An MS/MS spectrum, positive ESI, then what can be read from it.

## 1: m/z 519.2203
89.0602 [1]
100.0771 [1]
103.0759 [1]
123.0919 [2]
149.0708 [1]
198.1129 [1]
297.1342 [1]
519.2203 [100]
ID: Ion formula C22H40KO11+; adduct and structure open. This ion alone may not settle the call. RT 3.4 min.

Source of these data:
Organism: Homo sapiens
Acquired on: Q Exactive
Preparation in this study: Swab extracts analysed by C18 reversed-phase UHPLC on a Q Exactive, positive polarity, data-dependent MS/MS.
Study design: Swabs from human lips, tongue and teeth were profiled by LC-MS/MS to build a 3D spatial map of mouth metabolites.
Method: C18 RP-UHPLC, Q Exactive, positive mode
Material: mouth swab
Study: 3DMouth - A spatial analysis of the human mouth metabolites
